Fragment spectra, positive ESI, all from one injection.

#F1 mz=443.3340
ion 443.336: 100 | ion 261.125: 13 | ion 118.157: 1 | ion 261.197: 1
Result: Best ion formula, uncertain: C23H48NaO6+. This scan alone may not settle the call. RT 8.1 min.

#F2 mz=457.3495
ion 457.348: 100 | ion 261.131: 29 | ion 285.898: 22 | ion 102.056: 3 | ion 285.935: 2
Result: Best ion formula, uncertain: C24H50NaO6+. This scan alone may not settle the call. Estimated probability 0.70. RT 8.2 min.
Peak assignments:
  261.131 C10H22NaO6+
  457.348 precursor
Ranked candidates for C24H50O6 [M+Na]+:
  CCCCCCCCCCCCCCOCCOCCOCCOCCOCCO, p=0.25
  other, p=0.75

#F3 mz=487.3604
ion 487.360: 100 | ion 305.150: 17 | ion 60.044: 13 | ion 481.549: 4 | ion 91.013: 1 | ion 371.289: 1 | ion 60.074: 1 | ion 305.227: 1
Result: Best ion formula, uncertain: C25H52NaO7+. This scan alone may not settle the call. RT 8.4 min.

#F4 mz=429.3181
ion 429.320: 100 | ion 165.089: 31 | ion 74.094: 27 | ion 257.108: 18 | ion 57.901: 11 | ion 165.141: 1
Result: Best ion formula, uncertain: C22H46NaO6+. This scan alone may not settle the call. RT 8.4 min.

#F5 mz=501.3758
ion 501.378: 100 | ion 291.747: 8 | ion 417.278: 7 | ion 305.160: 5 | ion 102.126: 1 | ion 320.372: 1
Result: Best ion formula, uncertain: C26H54NaO7+. This scan alone may not settle the call. RT 8.4 min.

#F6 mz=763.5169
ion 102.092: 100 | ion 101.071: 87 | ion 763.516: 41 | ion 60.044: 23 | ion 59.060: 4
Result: Small ions: 102.092 C5H12NO+, 101.071 C4H9N2O+, 60.044 C2H6NO+. RT 8.8 min.

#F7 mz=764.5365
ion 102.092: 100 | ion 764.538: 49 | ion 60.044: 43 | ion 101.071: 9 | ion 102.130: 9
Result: Small ions: 102.092 C5H12NO+, 101.071 C4H9N2O+, 60.044 C2H6NO+. RT 8.8 min.

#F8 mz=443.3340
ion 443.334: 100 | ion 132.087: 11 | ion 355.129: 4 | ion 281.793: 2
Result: Best ion formula, uncertain: C23H48NaO6+. This scan alone may not settle the call. RT 8.8 min.

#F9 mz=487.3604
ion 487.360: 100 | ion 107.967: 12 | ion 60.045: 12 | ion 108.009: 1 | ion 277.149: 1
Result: Best ion formula, uncertain: C25H52NaO7+. This scan alone may not settle the call. RT 8.9 min.

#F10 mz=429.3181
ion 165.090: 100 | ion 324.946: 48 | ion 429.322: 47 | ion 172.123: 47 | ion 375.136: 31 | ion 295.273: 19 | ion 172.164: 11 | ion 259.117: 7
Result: Best ion formula, uncertain: C22H46NaO6+. This scan alone may not settle the call. Estimated probability 0.87. RT 8.9 min.
Peak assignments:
  165.090 C10H13O2+
  172.123 C13H16+•
  429.322 precursor

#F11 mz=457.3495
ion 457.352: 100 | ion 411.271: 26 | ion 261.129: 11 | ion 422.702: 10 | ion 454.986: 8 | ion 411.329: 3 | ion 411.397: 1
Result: Best ion formula, uncertain: C24H50NaO6+. This scan alone may not settle the call. RT 9.1 min.

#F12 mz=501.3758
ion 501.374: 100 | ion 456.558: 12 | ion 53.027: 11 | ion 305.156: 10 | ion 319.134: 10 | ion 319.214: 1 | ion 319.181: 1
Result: Best ion formula, uncertain: C26H54NaO7+. RT 9.1 min.

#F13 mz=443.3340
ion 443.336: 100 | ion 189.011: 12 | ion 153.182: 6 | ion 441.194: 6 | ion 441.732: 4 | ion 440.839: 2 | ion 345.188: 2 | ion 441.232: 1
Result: Best ion formula, uncertain: C23H48NaO6+. This scan alone may not settle the call. RT 9.3 min.

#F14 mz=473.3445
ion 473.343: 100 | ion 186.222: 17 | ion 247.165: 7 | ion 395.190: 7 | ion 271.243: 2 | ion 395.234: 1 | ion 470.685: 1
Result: Best ion formula, uncertain: C24H50NaO7+. This scan alone may not settle the call. RT 9.3 min.

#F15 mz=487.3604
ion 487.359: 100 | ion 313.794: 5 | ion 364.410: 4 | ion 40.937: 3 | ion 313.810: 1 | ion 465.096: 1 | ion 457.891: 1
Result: Best ion formula, uncertain: C25H52NaO7+. This scan alone may not settle the call. RT 9.6 min.

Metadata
Organism: Thapsia garganica
Preparation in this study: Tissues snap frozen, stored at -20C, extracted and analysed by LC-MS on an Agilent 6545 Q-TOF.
Project: Thapsia Chemical Defense
Tags: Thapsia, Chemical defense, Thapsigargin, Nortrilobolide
